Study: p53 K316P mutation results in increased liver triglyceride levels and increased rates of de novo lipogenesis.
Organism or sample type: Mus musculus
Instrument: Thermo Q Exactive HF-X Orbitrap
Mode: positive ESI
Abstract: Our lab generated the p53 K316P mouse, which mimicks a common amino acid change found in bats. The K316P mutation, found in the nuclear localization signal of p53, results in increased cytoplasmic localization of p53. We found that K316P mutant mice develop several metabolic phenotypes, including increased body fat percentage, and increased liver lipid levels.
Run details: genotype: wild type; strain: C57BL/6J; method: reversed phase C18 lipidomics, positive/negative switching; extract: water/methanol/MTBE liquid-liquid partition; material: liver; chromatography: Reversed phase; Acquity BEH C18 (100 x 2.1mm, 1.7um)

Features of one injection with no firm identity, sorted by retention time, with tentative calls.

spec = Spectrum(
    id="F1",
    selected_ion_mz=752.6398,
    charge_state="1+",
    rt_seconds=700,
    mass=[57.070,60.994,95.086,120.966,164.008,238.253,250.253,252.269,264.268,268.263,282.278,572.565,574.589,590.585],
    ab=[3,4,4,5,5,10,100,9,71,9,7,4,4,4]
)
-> The ion is C45H86NO7+.

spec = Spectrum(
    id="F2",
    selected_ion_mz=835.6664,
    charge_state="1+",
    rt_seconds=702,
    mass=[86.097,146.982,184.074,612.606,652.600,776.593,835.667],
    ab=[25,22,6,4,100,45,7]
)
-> The ion is C47H93N2NaO6P+.

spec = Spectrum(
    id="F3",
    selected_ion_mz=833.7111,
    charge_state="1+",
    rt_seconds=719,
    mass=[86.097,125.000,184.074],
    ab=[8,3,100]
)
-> Probably SM 42:0;O3, C47H97N2O7P, as [M+H]+. Confidence 0.86.
Fragment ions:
- 86.097 C5H12N+
- 184.074 C5H15NO4P+

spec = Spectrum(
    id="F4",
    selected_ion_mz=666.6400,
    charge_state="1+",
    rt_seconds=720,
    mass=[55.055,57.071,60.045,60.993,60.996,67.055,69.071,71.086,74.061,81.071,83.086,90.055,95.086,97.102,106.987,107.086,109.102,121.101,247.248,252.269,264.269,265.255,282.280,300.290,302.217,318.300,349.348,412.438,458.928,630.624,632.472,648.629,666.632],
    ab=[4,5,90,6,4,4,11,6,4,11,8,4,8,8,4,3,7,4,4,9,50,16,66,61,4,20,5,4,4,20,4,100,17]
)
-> Tentatively the lipid Cer 42:1;O3 (C42H83NO4, [M+H]+). Confidence 0.53.
Fragment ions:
- 57.071 C4H9+
- 60.045 C2H6NO+
- 60.993 CHO3+
- 67.055 C5H7+
- 69.071 C5H9+
- 71.086 C5H11+
- 74.061 C3H8NO+
- 81.071 C6H9+
- 83.086 C6H11+
- 95.086 C7H11+
- 97.102 C7H13+
- 109.102 C8H13+
- 121.101 C9H13+
- 252.269 C17H34N+
- 264.269 C18H34N+
- 265.255 C18H33O+
- 282.280 C18H36NO+
- 300.290 C18H38NO2+
- 349.348 C24H45O+
- 648.629 C42H82NO3+

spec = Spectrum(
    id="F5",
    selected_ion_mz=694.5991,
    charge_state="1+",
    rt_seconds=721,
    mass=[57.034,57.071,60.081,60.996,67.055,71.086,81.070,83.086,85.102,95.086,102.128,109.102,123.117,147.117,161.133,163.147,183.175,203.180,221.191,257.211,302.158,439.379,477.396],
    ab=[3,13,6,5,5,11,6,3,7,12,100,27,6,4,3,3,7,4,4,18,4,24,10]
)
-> Tentative composition C42H80NO6+. Class: Glycerolipids. Confidence 0.76. The spectrum may be mixed.
Fragment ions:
- 57.071 C4H9+
- 67.055 C5H7+
- 71.086 C5H11+
- 81.070 C6H9+
- 85.102 C6H13+
- 95.086 C7H11+
- 109.102 C8H13+
- 123.117 C9H15+
- 183.175 C12H23O+
- 203.180 C15H23+
- 439.379 C27H51O4+
- 477.396 C30H53O4+

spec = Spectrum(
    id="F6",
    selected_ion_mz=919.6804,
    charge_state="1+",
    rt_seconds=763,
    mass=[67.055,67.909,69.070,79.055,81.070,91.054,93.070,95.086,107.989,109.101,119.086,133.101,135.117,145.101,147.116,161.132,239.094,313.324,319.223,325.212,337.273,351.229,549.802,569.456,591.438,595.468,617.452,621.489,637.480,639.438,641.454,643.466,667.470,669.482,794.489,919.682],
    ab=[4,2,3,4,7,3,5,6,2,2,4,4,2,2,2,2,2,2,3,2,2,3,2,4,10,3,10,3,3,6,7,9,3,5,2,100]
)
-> The ion is C59H92NaO6+. Another ion of the same compound would help confirm this.

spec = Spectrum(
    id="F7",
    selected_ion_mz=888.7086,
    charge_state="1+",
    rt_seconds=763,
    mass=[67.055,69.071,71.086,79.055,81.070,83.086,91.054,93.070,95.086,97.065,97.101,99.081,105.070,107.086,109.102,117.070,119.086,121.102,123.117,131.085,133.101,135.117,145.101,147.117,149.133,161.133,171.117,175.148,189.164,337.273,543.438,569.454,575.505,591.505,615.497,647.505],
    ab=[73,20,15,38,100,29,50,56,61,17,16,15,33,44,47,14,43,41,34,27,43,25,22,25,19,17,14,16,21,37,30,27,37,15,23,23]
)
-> C57H94NO6+; most likely C57H90O6 as [M+NH4]+. No structure assigned. Class: Glycerolipids. Confidence 0.85.
Fragment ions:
- 67.055 C5H7+
- 69.071 C5H9+
- 71.086 C5H11+
- 79.055 C6H7+
- 81.070 C6H9+
- 83.086 C6H11+
- 91.054 C7H7+
- 93.070 C7H9+
- 95.086 C7H11+
- 97.065 C6H9O+
- 97.101 C7H13+
- 99.081 C6H11O+
- 105.070 C8H9+
- 107.086 C8H11+
- 109.102 C8H13+
- 117.070 C9H9+
- 119.086 C9H11+
- 121.102 C9H13+
- 123.117 C9H15+
- 131.085 C10H11+
- 133.101 C10H13+
- 135.117 C10H15+
- 145.101 C11H13+
- 147.117 C11H15+
- 149.133 C11H17+
- 161.133 C12H17+
- 171.117 C13H15+
- 175.148 C13H19+
- 189.164 C14H21+
- 575.505 C37H67O4+
- 591.505 C40H65NO2+•
- 647.505 C43H67O4+

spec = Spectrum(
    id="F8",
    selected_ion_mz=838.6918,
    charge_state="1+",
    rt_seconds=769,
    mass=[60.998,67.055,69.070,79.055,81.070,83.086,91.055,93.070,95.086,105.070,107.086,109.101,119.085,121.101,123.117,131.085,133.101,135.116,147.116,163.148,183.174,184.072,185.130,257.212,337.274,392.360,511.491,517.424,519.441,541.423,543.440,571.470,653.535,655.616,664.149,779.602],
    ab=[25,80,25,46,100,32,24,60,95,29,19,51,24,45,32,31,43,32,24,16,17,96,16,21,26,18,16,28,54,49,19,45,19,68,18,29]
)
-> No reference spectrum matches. Formula: undetermined. By mass alone: 123.117 C9H15+, 121.101 C9H13+, 109.101 C8H13+, 107.086 C8H11+, 105.070 C8H9+, 95.086 C7H11+, 93.070 C7H9+, 91.055 C7H7+, 83.086 C6H11+, 81.070 C6H9+, 79.055 C6H7+, 69.070 C5H9+, 67.055 C5H7+. Commonly read as 91.055 (benzyl or tropylium), though other structures fit.

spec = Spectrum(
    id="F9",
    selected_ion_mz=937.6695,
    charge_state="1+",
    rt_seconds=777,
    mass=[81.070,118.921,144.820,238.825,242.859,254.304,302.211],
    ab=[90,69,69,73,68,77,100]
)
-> Tentative composition C59H94KO6+. Another ion of the same compound would help confirm this. Much of the strong signal is not assigned to this ion.

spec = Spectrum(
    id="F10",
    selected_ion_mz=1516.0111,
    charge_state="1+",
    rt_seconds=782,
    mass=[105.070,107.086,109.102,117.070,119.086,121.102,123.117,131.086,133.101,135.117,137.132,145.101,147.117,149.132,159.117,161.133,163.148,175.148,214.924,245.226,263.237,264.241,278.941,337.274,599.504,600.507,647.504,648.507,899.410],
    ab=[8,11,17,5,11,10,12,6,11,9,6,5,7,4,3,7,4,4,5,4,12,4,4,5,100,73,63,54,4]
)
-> Tentative composition C85H146NO17P2+. What was isolated is the M+1 isotope of that ion.

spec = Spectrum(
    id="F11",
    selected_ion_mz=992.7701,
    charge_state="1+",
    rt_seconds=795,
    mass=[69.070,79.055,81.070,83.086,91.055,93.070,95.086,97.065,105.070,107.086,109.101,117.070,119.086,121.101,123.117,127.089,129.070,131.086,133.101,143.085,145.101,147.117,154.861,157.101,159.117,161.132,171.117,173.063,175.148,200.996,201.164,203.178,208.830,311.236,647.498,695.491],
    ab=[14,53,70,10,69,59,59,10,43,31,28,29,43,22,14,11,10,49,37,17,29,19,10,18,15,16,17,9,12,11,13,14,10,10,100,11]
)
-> The ion is C65H102NO6+. Class: Glycerolipids. Confidence 1.00.
Fragment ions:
- 69.070 C5H9+
- 79.055 C6H7+
- 81.070 C6H9+
- 83.086 C6H11+
- 91.055 C7H7+
- 93.070 C7H9+
- 95.086 C7H11+
- 97.065 C6H9O+
- 105.070 C8H9+
- 107.086 C8H11+
- 109.101 C8H13+
- 117.070 C9H9+
- 119.086 C9H11+
- 121.101 C9H13+
- 123.117 C9H15+
- 129.070 C10H9+
- 131.086 C10H11+
- 133.101 C10H13+
- 143.085 C11H11+
- 145.101 C11H13+
- 147.117 C11H15+
- 159.117 C12H15+
- 161.132 C12H17+
- 171.117 C13H15+
- 175.148 C13H19+
- 201.164 C15H21+
- 695.491 C46H65NO4+•

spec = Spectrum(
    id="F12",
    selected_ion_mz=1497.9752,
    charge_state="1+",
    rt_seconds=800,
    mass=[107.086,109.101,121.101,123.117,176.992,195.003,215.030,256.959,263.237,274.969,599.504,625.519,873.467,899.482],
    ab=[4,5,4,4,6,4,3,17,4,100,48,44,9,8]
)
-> C83H144NaO17P2+; most likely C83H144O17P2 as [M+Na]+. No structure assigned. Class: Glycerophospholipids. Confidence 0.71.
Fragment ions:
- 107.086 C8H11+
- 109.101 C8H13+
- 121.101 C9H13+
- 123.117 C9H15+
- 195.003 C3H9NaO6P+
- 256.959 C3H8NaO8P2+
- 274.969 C3H10NaO9P2+

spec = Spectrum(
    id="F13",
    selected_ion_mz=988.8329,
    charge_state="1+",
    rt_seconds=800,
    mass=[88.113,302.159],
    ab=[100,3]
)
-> Tentative composition C64H110NO6+. Confidence 0.72.

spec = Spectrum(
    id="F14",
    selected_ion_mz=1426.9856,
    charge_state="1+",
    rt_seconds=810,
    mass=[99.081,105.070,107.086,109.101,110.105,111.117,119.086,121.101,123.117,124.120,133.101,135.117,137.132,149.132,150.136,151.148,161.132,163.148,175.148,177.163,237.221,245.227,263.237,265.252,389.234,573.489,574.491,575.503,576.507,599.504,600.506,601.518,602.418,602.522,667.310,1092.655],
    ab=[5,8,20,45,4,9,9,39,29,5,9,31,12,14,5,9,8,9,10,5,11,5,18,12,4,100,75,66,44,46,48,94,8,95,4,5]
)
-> The ion is C79H143O17P2+. What was isolated is the M+1 isotope of that ion.

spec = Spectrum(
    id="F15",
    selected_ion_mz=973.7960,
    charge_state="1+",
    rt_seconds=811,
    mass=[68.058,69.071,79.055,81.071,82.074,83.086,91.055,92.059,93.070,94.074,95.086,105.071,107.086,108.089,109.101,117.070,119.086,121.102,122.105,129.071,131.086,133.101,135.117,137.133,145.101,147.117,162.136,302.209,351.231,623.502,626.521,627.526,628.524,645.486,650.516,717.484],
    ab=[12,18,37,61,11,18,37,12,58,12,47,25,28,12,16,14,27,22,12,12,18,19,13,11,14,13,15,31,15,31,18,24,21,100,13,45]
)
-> Tentative composition C62H105N2O6+. Another ion of the same compound would help confirm this. Confidence 0.89.
Fragment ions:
- 69.071 C5H9+
- 79.055 C6H7+
- 81.071 C6H9+
- 83.086 C6H11+
- 91.055 C7H7+
- 93.070 C7H9+
- 95.086 C7H11+
- 105.071 C8H9+
- 107.086 C8H11+
- 109.101 C8H13+
- 117.070 C9H9+
- 119.086 C9H11+
- 121.102 C9H13+
- 129.071 C10H9+
- 131.086 C10H11+
- 133.101 C10H13+
- 135.117 C10H15+
- 137.133 C10H17+
- 145.101 C11H13+
- 147.117 C11H15+
- 623.502 C36H67N2O6+
- 626.521 C43H66N2O+•
- 627.526 C43H67N2O+
- 628.524 C44H68O2+•
- 645.486 C38H65N2O6+
- 650.516 C42H68NO4+

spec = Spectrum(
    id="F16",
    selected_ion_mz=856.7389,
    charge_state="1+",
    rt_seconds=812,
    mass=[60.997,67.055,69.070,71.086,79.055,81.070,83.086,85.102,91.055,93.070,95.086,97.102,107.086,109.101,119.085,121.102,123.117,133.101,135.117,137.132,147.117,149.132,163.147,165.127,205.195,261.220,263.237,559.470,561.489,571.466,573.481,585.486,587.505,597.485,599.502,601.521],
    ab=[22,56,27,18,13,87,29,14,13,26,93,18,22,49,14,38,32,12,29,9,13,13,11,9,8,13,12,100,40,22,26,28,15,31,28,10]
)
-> The ion is C54H98NO6+. Class: Glycerolipids. Confidence 1.00.
Fragment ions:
- 67.055 C5H7+
- 69.070 C5H9+
- 71.086 C5H11+
- 79.055 C6H7+
- 81.070 C6H9+
- 83.086 C6H11+
- 85.102 C6H13+
- 91.055 C7H7+
- 93.070 C7H9+
- 95.086 C7H11+
- 97.102 C7H13+
- 107.086 C8H11+
- 109.101 C8H13+
- 119.085 C9H11+
- 121.102 C9H13+
- 123.117 C9H15+
- 133.101 C10H13+
- 135.117 C10H15+
- 147.117 C11H15+
- 149.132 C11H17+
- 205.195 C15H25+
- 561.489 C36H65O4+
- 587.505 C38H67O4+
- 601.521 C39H69O4+
